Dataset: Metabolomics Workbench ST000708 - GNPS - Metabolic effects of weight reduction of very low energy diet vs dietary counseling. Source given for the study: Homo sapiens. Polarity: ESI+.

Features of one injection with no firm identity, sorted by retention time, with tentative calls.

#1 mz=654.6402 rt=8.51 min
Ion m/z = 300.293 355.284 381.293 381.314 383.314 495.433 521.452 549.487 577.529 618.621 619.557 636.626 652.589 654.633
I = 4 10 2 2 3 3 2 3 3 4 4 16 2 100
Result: Mass differences fit H2O to 636.626, 2 H2O to 618.621. Tentative formulas, best first: C41H84NO4+ 0.78. Top candidate: [M+H]+ of C41H83NO4. Assuming C41H84NO4+: peaks explained: 636.626 C41H82NO3+, 618.621 C41H80NO2+, 355.284 C21H39O4+.

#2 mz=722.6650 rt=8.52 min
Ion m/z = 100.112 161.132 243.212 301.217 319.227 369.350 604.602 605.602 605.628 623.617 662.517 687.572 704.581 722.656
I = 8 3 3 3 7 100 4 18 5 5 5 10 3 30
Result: Tentative formulas, best first: C45H88NO5+ 0.80. Assuming C45H88NO5+: assigned ions: 605.602 C44H77+, 604.602 C40H78NO2+, 369.350 C27H45+, 319.227 C20H31O3+.

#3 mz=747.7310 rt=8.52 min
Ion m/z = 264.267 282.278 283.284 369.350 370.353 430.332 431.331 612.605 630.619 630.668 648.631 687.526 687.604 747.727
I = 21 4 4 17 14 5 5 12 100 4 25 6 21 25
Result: Tentative formulas, best first: C48H95N2O3+ 0.12.

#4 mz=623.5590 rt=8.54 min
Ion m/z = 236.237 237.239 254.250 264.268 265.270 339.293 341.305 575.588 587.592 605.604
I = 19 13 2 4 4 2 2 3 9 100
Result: Composition C39H75O5+; not identified further. Much of the strong signal is not assigned to this ion.

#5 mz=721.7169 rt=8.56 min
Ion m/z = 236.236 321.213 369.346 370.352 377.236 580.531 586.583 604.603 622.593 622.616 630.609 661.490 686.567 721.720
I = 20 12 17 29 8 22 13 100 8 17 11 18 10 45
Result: Tentative formulas, best first: C46H93N2O3+ 0.11.

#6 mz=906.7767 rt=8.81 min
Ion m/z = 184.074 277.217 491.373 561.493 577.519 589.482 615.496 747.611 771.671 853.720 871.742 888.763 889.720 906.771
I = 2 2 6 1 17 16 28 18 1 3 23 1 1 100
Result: Composition C55H104NO8+; not identified further. Class: Glycerolipids. Confidence 0.99.
Peaks: 277.217 C18H29O2+; 491.373 C30H51O5+; 577.519 C37H69O4+; 589.482 C37H65O5+; 747.611 C46H83O7+; 871.742 C55H99O7+ (loss of H2O + NH3); 888.763 C55H102NO7+ (loss of H2O); 906.771 C55H104NO8+ (precursor)

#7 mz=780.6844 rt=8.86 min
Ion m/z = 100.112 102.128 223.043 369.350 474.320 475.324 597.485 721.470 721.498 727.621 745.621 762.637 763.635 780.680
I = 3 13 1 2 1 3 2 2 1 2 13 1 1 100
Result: Fragments with one fitting formula: 102.128 C6H16N+, 100.112 C6H14N+.

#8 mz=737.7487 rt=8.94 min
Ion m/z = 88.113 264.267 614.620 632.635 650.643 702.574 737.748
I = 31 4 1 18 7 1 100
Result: Fragments with one fitting formula: 88.113 C5H14N+. Tentative formulas, best first: C47H97N2O3+ 0.32.

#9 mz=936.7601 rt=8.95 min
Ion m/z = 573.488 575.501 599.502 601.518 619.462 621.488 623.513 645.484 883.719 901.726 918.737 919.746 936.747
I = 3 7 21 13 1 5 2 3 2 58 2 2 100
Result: Tentative composition C59H102NO7+.
Peaks: 573.488 C37H65O4+; 575.501 C37H67O4+; 599.502 C39H67O4+; 601.518 C39H69O4+; 621.488 C41H65O4+; 901.726 C59H97O6+ (loss of H2O + NH3)

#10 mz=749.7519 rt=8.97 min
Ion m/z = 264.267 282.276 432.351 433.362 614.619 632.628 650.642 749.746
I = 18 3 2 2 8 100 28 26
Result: Tentative formulas, best first: C48H97N2O3+ 0.09.

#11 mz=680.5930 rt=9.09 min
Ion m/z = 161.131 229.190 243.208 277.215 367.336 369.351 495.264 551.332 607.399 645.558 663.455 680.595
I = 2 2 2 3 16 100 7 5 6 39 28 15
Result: Likely formula C45H74O3 ([M+NH4]+, ion C45H78NO3+). Class: Steroids and steroid derivatives. Confidence 0.98.
Peaks: 367.336 C27H43+; 369.351 C27H45+; 645.558 C45H73O2+ (loss of H2O + NH3); 680.595 C45H78NO3+ (precursor)

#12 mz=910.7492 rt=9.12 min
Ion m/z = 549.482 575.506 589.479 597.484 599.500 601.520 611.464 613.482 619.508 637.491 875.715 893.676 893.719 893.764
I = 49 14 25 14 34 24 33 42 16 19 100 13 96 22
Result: Composition C55H101NNaO7+; not identified further. This ion alone may not settle the call. Confidence 0.95.
Peaks: 549.482 C33H66NaO4+; 575.506 C37H67O4+; 611.464 C37H64NaO5+; 619.508 C40H68NaO3+; 893.719 C55H98NaO7+ (loss of NH3)

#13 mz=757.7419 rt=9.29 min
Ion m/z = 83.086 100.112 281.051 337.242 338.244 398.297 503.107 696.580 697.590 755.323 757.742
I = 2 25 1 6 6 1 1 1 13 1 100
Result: Fragments with one fitting formula: 100.112 C6H14N+, 83.086 C6H11+.

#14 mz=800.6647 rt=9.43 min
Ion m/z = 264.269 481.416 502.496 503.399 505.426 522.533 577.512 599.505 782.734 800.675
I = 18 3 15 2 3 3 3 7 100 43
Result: Tentative composition C50H88NO6+. What was isolated is the M+2 isotope of that ion.

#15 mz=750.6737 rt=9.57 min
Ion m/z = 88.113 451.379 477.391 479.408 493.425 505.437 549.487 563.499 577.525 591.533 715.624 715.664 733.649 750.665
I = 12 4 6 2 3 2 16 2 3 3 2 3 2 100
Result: Mass differences fit NH3 to 733.649. Tentative formulas, best first: C43H93NO6P+ 0.62. Assuming C43H93NO6P+: assigned ions: 733.649 C43H90O6P+, 505.437 C29H62O4P+, 88.113 C5H14N+.

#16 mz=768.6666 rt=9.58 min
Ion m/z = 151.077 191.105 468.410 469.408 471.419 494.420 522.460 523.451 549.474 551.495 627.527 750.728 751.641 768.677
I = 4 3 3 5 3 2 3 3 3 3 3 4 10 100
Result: Mass differences fit NH3 to 751.641.

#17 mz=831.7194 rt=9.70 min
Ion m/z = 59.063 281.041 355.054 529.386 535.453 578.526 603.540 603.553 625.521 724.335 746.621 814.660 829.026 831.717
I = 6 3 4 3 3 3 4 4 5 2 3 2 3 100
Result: Composition C51H95N2O6+; not identified further. This ion alone may not settle the call.

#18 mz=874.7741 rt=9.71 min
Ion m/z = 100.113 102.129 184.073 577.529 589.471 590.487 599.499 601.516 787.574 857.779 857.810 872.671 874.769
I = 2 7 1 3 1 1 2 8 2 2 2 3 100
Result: Fragments with one fitting formula: 102.129 C6H16N+, 100.113 C6H14N+.

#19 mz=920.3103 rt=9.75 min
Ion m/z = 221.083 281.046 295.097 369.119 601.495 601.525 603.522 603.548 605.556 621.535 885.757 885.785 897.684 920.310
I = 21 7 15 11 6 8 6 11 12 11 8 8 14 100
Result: Likely siloxane background ion. This scan alone may not settle the call. Confidence 0.93.

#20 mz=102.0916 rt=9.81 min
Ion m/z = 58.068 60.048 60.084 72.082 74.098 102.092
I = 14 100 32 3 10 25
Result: Tentative composition C5H12NO+. Much of the strong signal is not assigned to this ion.

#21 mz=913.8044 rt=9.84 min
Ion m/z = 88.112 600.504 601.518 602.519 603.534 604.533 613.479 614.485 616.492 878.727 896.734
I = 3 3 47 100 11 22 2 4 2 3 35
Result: Tentative composition C58H106NO6+. What was isolated is the M+1 isotope of that ion.

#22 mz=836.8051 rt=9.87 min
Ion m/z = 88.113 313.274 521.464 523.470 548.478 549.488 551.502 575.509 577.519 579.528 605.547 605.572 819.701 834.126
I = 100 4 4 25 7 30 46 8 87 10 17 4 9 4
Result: Tentative composition C53H106NO5+. Confidence 0.87.
Peaks: 313.274 C19H37O3+; 523.470 C33H63O4+; 551.502 C35H67O4+

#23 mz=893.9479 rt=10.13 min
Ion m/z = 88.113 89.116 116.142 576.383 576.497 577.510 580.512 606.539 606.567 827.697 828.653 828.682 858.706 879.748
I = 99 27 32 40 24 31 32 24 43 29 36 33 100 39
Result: Fragments with one fitting formula: 116.142 C7H18N+, 88.113 C5H14N+.

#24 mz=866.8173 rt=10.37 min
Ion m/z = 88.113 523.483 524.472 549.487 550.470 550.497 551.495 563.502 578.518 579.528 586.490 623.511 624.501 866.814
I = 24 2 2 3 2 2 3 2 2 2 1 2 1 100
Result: Tentative composition C54H108NO6+. Confidence 0.72.

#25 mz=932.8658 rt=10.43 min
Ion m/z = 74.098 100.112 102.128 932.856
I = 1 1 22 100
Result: Tentative composition C59H114NO6+. This scan alone may not settle the call. Confidence 0.78.

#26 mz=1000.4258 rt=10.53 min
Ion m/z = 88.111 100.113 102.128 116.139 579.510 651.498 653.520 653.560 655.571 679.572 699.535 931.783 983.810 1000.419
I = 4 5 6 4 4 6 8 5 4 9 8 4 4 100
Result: Fragments with one fitting formula: 102.128 C6H16N+, 100.113 C6H14N+, 88.111 C5H14N+.

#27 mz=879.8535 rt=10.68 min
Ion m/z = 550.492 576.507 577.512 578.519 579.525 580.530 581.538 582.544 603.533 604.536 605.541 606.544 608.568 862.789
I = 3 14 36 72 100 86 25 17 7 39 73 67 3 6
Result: Tentative composition C56H112NO5+. What was isolated is the M+1 isotope of that ion.

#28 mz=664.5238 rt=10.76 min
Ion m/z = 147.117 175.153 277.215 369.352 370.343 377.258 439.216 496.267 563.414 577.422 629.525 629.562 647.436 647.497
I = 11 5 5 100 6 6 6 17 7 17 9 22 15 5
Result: Fragments with one fitting formula: 147.117 C11H15+. Tentative formulas, best first: C38H70N3O6+ 0.27.

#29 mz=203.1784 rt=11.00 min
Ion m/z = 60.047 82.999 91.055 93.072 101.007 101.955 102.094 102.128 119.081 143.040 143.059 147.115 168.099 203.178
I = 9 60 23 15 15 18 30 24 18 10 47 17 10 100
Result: Tentative composition C15H23+. This spectrum alone may not be enough to confirm it. Much of the strong signal is not assigned to this ion.
